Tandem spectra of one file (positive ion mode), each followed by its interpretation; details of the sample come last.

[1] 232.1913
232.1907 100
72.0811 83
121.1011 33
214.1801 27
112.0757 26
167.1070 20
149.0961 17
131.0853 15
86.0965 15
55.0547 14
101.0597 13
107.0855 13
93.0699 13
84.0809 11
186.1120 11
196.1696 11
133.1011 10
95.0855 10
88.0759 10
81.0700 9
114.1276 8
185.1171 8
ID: C12H26NO3+; most likely C12H25NO3 as [M+H]+. No structure assigned. It comes off at 2.3 min.
Peaks:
232.1907 C12H26NO3+ (precursor)
214.1801 C12H24NO2+ (H2O lost)
196.1696 C12H22NO+ (2 H2O lost)
133.1011 C10H13+ (C2H13NO3 lost)
114.1276 C7H16N+ (C5H10O3 lost)
112.0757 C6H10NO+ (C6H16O2 lost)
107.0855 C8H11+ (C4H15NO3 lost)
101.0597 C5H9O2+ (C7H17NO lost)
95.0855 C7H11+ (C5H15NO3 lost)
93.0699 C7H9+ (C5H17NO3 lost)
88.0759 C4H10NO+ (C8H16O2 lost)
86.0965 C5H12N+ (C7H14O3 lost)
84.0809 C5H10N+ (C7H16O3 lost)
81.0700 C6H9+ (C6H17NO3 lost)
72.0811 C4H10N+ (C8H16O3 lost)
55.0547 C4H7+ (C8H19NO3 lost)

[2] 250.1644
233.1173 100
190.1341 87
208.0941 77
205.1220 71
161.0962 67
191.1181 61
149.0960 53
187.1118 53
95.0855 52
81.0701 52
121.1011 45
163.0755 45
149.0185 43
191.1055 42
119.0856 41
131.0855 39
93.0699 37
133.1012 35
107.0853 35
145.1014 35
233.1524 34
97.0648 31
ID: Tentative composition C11H24NO5+. This ion alone may not settle the call. It comes off at 2.3 min.

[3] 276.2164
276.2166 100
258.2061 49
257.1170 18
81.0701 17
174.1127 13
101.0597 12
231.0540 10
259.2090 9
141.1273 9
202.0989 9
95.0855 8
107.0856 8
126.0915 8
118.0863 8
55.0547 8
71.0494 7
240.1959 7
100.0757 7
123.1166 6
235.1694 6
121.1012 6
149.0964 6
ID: Tentative composition C14H30NO4+. This scan alone may not settle the call. It comes off at 2.3 min.
Peaks:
276.2166 C14H30NO4+ (precursor)
258.2061 C14H28NO3+ (H2O lost)
240.1959 C14H26NO2+ (2 H2O lost)
174.1127 C8H16NO3+ (C6H14O lost)
149.0964 C10H13O+ (C4H17NO3 lost)
141.1273 C9H17O+ (C5H13NO3 lost)
126.0915 C7H12NO+ (C7H18O3 lost)
123.1166 C9H15+ (C5H15NO4 lost)
118.0863 C5H12NO2+ (C9H18O2 lost)
107.0856 C8H11+ (C6H19NO4 lost)
101.0597 C5H9O2+ (C9H21NO2 lost)
100.0757 C5H10NO+ (C9H20O3 lost)
95.0855 C7H11+ (C7H19NO4 lost)
81.0701 C6H9+ (C8H21NO4 lost)
71.0494 C4H7O+
55.0547 C4H7+

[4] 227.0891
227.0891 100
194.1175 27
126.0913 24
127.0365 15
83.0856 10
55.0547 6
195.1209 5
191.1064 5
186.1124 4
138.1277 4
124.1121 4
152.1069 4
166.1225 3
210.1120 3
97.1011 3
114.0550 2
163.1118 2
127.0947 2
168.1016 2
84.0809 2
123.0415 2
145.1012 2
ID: Composition C9H16NaO5+; not identified further. This ion alone may not settle the call. It comes off at 2.3 min.

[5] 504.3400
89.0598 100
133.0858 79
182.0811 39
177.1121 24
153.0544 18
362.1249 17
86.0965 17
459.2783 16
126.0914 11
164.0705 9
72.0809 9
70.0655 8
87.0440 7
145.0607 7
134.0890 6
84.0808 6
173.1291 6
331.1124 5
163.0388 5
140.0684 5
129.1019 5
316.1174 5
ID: Tentative composition C22H50NO11+. It comes off at 2.3 min.
Peaks:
459.2783 C20H43O11+ (C2H7N lost)
182.0811 C9H12NO3+
177.1121 C8H17O4+
164.0705 C9H10NO2+
163.0388 C9H7O3+
153.0544 C8H9O3+
133.0858 C6H13O3+
89.0598 C4H9O2+
87.0440 C4H7O2+

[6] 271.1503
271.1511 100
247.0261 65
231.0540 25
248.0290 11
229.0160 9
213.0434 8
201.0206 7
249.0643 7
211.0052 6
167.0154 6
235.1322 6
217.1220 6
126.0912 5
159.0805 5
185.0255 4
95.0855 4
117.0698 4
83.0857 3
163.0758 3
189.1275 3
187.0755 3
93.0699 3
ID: Likely calcium adduct ion: CaC12H27N2S+. It comes off at 2.3 min.

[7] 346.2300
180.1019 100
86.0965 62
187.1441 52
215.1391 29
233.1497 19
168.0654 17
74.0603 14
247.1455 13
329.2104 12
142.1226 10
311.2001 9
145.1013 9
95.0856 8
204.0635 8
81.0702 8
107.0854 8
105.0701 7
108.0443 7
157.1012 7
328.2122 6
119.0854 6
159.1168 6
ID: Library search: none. No confident formula. Low-mass fragments fit 159.1168 C12H15+, 157.1012 C12H13+, 145.1013 C11H13+, 119.0854 C9H11+, 107.0854 C8H11+, 105.0701 C8H9+, 95.0856 C7H11+, 86.0965 C5H12N+, 81.0702 C6H9+, 74.0603 C3H8NO+. Often a marker: 86.0965 (leucine or isoleucine immonium); isomers are possible. It comes off at 2.3 min.

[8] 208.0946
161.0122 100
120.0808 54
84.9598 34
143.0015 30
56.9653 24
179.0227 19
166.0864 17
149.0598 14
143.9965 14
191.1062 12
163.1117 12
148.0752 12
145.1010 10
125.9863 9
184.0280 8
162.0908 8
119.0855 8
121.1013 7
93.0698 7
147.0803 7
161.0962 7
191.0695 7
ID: Composition C9H15NNaO3+; not identified further. This ion alone may not settle the call. Much of the strong signal is not assigned to this ion. It comes off at 2.3 min.

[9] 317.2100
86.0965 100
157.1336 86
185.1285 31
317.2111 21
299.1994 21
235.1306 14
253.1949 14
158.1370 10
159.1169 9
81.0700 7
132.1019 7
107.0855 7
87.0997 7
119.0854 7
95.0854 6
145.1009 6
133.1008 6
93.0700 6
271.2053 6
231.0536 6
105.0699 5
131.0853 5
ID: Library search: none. No confident formula. Neutral losses: H2O to 299.1994, CH2O2 + H2O to 253.1949. Low-mass fragments fit 159.1169 C12H15+, 157.1336 C8H17N2O+, 145.1009 C11H13+, 133.1008 C10H13+, 119.0854 C9H11+, 107.0855 C8H11+, 105.0699 C8H9+, 95.0854 C7H11+, 93.0700 C7H9+, 86.0965 C5H12N+, 81.0700 C6H9+. Often a marker: 86.0965 (leucine or isoleucine immonium); isomers are possible. It comes off at 2.3 min.

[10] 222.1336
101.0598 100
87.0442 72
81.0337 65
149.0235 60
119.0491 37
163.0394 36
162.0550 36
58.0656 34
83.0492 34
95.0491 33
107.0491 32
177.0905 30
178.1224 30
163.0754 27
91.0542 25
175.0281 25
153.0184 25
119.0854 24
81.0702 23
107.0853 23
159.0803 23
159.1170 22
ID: Composition C9H20NO5+; not identified further. This scan alone may not settle the call. It comes off at 2.3 min.
Peaks:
119.0491 C8H7O+ (CH13NO4 lost)
107.0853 C8H11+ (CH9NO5 lost)
107.0491 C7H7O+ (C2H13NO4 lost)
101.0598 C5H9O2+ (C4H11NO3 lost)
95.0491 C6H7O+ (C3H13NO4 lost)
91.0542 C7H7+ (C2H13NO5 lost)
87.0442 C4H7O2+ (C5H13NO3 lost)
83.0492 C5H7O+ (C4H13NO4 lost)
81.0702 C6H9+ (C3H11NO5 lost)
81.0337 C5H5O+ (C4H15NO4 lost)

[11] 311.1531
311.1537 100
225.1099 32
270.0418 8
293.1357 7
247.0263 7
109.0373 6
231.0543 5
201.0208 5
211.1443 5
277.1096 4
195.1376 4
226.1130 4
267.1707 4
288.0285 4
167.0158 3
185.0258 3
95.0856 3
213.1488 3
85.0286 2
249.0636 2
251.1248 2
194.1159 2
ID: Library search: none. No confident formula. Low-mass fragments fit 95.0856 C7H11+, 85.0286 C4H5O2+. It comes off at 2.4 min.

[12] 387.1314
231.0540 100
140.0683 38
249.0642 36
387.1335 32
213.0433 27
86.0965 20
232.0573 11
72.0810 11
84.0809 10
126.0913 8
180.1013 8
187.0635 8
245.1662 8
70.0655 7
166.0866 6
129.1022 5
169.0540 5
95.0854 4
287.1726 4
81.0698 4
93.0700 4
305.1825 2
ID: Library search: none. Tentative formulas, best first: C21H20N2NaO4+ (90% of fragment height). Low-mass fragments fit 86.0965 C5H12N+, 84.0809 C5H10N+, 72.0810 C4H10N+, 70.0655 C4H8N+. Often a marker: 86.0965 (leucine or isoleucine immonium); isomers are possible. It comes off at 2.4 min.

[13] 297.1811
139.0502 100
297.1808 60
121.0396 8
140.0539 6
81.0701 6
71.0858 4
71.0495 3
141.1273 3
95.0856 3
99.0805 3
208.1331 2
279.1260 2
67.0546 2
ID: Tentative composition C15H25N2O4+. This spectrum alone may not be enough to confirm it. It comes off at 2.4 min.
Peaks:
297.1808 C15H25N2O4+ (precursor)
139.0502 C6H7N2O2+ (C9H18O2 lost)
121.0396 C6H5N2O+ (C9H20O3 lost)
81.0701 C6H9+
71.0858 C5H11+

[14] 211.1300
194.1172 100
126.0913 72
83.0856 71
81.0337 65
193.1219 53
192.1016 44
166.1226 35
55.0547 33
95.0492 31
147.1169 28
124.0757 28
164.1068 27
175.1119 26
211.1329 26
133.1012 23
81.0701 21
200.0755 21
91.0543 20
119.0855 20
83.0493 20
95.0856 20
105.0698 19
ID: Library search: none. No confident formula. Low-mass fragments fit 83.0856 C6H11+, 55.0547 C4H7+. It comes off at 2.4 min.

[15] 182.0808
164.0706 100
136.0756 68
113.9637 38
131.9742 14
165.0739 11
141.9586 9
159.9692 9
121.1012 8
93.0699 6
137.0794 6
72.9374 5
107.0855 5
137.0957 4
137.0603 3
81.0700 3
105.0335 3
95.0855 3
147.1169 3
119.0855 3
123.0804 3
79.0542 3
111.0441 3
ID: C9H12NO3+; most likely C9H11NO3 as [M+H]+. No structure assigned. It comes off at 2.4 min.
Peaks:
164.0706 C9H10NO2+ (H2O lost)
136.0756 C8H10NO+ (CH2O2 lost)
107.0855 C8H11+ (CHNO3 lost)
93.0699 C7H9+ (C2H3NO3 lost)

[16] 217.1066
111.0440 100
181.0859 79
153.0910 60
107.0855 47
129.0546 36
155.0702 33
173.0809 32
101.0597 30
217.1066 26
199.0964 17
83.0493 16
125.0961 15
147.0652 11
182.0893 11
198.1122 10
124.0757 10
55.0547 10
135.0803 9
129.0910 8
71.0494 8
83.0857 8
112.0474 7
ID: C10H17O5+; most likely C10H16O5 as [M+H]+. No structure assigned. It comes off at 2.4 min.
Peaks:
217.1066 C10H17O5+ (precursor)
199.0964 C10H15O4+ (H2O lost)
181.0859 C10H13O3+ (2 H2O lost)
173.0809 C8H13O4+ (C2H4O lost)
155.0702 C8H11O3+ (C2H6O2 lost)
153.0910 C9H13O2+ (CH2O2 + H2O lost)
147.0652 C6H11O4+ (C4H6O lost)
135.0803 C9H11O+ (CH6O4 lost)
129.0910 C7H13O2+ (C3H4O3 lost)
129.0546 C6H9O3+ (C4H8O2 lost)
125.0961 C8H13O+ (C2H4O4 lost)
111.0440 C6H7O2+ (C4H10O3 lost)
107.0855 C8H11+ (C2H6O5 lost)
101.0597 C5H9O2+ (C5H8O3 lost)
83.0857 C6H11+ (C4H6O5 lost)
83.0493 C5H7O+ (C5H10O4 lost)
71.0494 C4H7O+ (C6H10O4 lost)
55.0547 C4H7+ (C6H10O5 lost)

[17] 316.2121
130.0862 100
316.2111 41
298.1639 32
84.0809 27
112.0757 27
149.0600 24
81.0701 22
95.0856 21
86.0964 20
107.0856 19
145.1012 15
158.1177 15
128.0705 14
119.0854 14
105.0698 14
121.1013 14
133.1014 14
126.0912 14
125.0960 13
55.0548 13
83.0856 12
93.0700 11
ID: Tentative composition C16H30NO5+. It comes off at 2.4 min.
Peaks:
316.2111 C16H30NO5+ (precursor)
158.1177 C8H16NO2+ (C8H14O3 lost)
149.0600 C9H9O2+ (C7H21NO3 lost)
145.1012 C11H13+ (C5H17NO5 lost)
133.1014 C10H13+ (C6H17NO5 lost)
130.0862 C6H12NO2+ (C10H18O3 lost)
128.0705 C6H10NO2+ (C10H20O3 lost)
126.0912 C7H12NO+ (C9H18O4 lost)
125.0960 C8H13O+ (C8H17NO4 lost)
119.0854 C9H11+ (C7H19NO5 lost)
112.0757 C6H10NO+
107.0856 C8H11+
105.0698 C8H9+
95.0856 C7H11+
93.0700 C7H9+
86.0964 C5H12N+
84.0809 C5H10N+
83.0856 C6H11+
81.0701 C6H9+
55.0548 C4H7+

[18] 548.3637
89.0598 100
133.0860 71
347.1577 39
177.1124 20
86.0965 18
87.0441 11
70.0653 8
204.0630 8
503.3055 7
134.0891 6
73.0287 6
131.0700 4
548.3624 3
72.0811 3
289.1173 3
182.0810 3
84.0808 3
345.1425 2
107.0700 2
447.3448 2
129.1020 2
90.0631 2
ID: Tentative composition C24H54NO12+. It comes off at 2.4 min.
Peaks:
548.3624 C24H54NO12+ (precursor)
503.3055 C22H47O12+ (C2H7N lost)
177.1124 C8H17O4+
133.0860 C6H13O3+
89.0598 C4H9O2+
87.0441 C4H7O2+
86.0965 C5H12N+
73.0287 C3H5O2+
70.0653 C4H8N+

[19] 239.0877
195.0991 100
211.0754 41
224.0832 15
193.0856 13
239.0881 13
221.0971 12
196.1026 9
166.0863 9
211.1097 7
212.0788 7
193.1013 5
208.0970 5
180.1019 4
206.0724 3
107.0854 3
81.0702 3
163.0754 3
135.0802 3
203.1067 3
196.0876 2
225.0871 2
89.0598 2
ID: C10H16NaO5+; most likely C10H16O5 as [M+Na]+. No structure assigned. This scan alone may not settle the call. It comes off at 2.4 min.
Peaks:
239.0881 C10H16NaO5+ (precursor)
195.0991 C9H16NaO3+ (CO2 lost)

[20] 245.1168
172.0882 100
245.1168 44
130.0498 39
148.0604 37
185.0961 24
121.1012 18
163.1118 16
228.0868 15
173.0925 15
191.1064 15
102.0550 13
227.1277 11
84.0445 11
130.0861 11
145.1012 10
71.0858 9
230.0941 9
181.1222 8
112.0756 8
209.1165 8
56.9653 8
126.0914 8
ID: Tentative composition C15H17O3+. This scan alone may not settle the call. It comes off at 2.4 min.
Peaks:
245.1168 C15H17O3+ (precursor)
191.1064 C12H15O2+ (C3H2O lost)
185.0961 C13H13O+ (C2H4O2 lost)
172.0882 C12H12O+•
163.1118 C11H15O+ (C4H2O2 lost)
145.1012 C11H13+ (C4H4O3 lost)
71.0858 C5H11+ (C10H6O3 lost)

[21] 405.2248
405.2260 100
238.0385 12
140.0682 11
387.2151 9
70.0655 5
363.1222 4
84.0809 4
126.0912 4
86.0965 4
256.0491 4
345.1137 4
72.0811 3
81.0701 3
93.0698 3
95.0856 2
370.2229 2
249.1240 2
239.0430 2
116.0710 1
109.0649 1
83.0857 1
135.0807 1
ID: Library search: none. No confident formula. Neutral losses: H2O to 387.2151. Low-mass fragments fit 135.0807 C9H11O+, 116.0710 C5H10NO2+, 109.0649 C7H9O+, 95.0856 C7H11+, 93.0698 C7H9+, 86.0965 C5H12N+, 84.0809 C5H10N+, 83.0857 C6H11+, 81.0701 C6H9+, 72.0811 C4H10N+, 70.0655 C4H8N+. Often a marker: 86.0965 (leucine or isoleucine immonium), 84.0809 (lysine or pipecolate immonium), 70.0655 (proline immonium); isomers are possible. It comes off at 2.4 min.

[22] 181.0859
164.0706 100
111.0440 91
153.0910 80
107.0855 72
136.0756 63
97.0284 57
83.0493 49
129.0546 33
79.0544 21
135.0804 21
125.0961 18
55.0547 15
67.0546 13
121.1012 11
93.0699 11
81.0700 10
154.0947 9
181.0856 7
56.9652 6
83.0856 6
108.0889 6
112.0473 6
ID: Tentative composition C10H13O3+. It comes off at 2.4 min.
Peaks:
181.0856 C10H13O3+ (precursor)
153.0910 C9H13O2+ (CO lost)
135.0804 C9H11O+ (CH2O2 lost)
129.0546 C6H9O3+ (C4H4 lost)
125.0961 C8H13O+ (C2O2 lost)
111.0440 C6H7O2+ (C4H6O lost)
107.0855 C8H11+ (C2H2O3 lost)
97.0284 C5H5O2+ (C5H8O lost)
93.0699 C7H9+ (C3H4O3 lost)
83.0856 C6H11+ (C4H2O3 lost)
83.0493 C5H7O+ (C5H6O2 lost)
81.0700 C6H9+ (C4H4O3 lost)
79.0544 C6H7+ (C4H6O3 lost)
67.0546 C5H7+ (C5H6O3 lost)
55.0547 C4H7+ (C6H6O3 lost)

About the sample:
Organism: Rattus norvegicus
Instrument: Q Exactive
Preparation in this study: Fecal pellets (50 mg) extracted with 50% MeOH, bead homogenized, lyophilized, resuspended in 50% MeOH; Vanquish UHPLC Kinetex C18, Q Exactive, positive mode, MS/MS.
Run details: material: feces
Data set: ONR RatStudy
